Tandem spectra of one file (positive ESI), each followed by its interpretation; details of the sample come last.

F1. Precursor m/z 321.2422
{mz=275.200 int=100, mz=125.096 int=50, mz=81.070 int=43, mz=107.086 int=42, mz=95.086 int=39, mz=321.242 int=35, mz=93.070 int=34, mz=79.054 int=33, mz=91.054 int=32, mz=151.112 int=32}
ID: A weak lead: FA 18:4;O ethyl ester, C20H32O3, [M+H]+. Confidence 0.69. Elutes at 13.3 min.
Fragment ions: 79.054: C6H7+ | 81.070: C6H9+ | 91.054: C7H7+ | 93.070: C7H9+ | 95.086: C7H11+ | 107.086: C8H11+ | 125.096: C8H13O+ | 151.112: C10H15O+ | 275.200: C18H27O2+ (C2H6O lost) | 321.242: C20H33O3+ precursor

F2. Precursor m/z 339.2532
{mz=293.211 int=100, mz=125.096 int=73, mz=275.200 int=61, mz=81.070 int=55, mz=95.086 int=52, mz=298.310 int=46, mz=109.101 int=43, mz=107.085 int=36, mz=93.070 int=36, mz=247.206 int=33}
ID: A weak lead: FA 18:3;O2 ethyl ester, C20H34O4, [M+H]+. Confidence 0.50. Elutes at 13.5 min.
Fragment ions: 81.070: C6H9+ | 93.070: C7H9+ | 95.086: C7H11+ | 107.085: C8H11+ | 109.101: C8H13+ | 125.096: C8H13O+ | 247.206: C17H27O+ (C3H8O3 lost) | 275.200: C18H27O2+ (C2H8O2 lost) | 293.211: C18H29O3+ (C2H6O lost)

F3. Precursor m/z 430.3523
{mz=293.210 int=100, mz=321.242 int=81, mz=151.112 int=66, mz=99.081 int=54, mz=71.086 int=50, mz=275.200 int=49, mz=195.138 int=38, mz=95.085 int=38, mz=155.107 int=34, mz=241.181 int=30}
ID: Fragments with one fitting formula: 155.107 C9H15O2+, 151.112 C10H15O+, 99.081 C6H11O+, 95.085 C7H11+, 71.086 C5H11+. Candidate ion formulas, none certain: C24H48NO5+ (score 0.47, explains 73%). Elutes at 12.8 min.

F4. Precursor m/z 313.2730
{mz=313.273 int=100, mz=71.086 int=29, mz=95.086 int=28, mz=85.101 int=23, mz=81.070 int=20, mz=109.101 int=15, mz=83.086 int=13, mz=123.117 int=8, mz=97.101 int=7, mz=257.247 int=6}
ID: Likely the lipid MG 16:0 (C19H38O4, [M+H-H2O]+). Confidence 0.78. Elutes at 13.0 min.
Fragment ions: 71.086: C5H11+ | 81.070: C6H9+ | 83.086: C6H11+ | 85.101: C6H13+ | 95.086: C7H11+ | 97.101: C7H13+ | 109.101: C8H13+ | 123.117: C9H15+ | 257.247: C16H33O2+ (C3H4O lost) | 313.273: C19H37O3+ precursor

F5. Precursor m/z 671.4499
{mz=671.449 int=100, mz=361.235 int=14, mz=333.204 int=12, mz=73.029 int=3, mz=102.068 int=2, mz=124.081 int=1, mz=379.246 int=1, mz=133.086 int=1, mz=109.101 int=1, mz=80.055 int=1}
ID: Fragments with one fitting formula: 133.086 C6H13O3+, 109.101 C8H13+, 73.029 C3H5O2+. Candidate ion formulas, none certain: C38H64NaO8+ (score 0.10, explains 88%). Elutes at 13.4 min.

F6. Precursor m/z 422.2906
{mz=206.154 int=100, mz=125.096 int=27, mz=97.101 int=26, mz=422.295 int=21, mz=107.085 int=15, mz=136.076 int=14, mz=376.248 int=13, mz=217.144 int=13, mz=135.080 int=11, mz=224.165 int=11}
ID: C24H40NO5+; most likely C24H39NO5 as [M+H]+. No structure assigned. Confidence 0.88. Elutes at 13.1 min.
Fragment ions: 97.101: C7H13+ | 107.085: C8H11+ | 125.096: C8H13O+ | 135.080: C9H11O+ | 136.076: C8H10NO+ | 206.154: C13H20NO+ | 217.144: C11H21O4+ | 224.165: C13H22NO2+ | 376.248: C22H34NO4+ (C2H6O lost) | 422.295: C24H40NO5+ precursor

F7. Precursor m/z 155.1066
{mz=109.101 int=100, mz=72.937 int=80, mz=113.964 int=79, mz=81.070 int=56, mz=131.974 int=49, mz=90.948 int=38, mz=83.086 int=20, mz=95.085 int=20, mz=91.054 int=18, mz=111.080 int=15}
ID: C9H15O2+; most likely C9H14O2 as [M+H]+. No structure assigned. Some main peaks are unassigned, so the spectrum may be mixed. Elutes at 12.8 min.

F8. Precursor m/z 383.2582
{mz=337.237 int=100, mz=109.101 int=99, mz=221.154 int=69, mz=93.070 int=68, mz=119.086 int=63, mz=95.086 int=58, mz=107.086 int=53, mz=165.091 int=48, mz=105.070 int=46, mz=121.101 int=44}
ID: Composition C25H35O3+; not identified further. Class: Prenol lipids. Confidence 0.99. Elutes at 13.0 min.
Fragment ions: 93.070: C7H9+ | 95.086: C7H11+ | 105.070: C8H9+ | 107.086: C8H11+ | 109.101: C8H13+ | 119.086: C9H11+ | 121.101: C9H13+ | 165.091: C10H13O2+ | 221.154: C14H21O2+

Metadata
Species: Solanum lycopersicum
MS platform: Q Exactive
Extract: methanol-water (1:1)
Time: 48h
Material: Seedling
Method: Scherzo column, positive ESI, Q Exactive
Dataset: Tomato Endophyte Positive Mode
Keywords: Tomato, Endophyte
Repository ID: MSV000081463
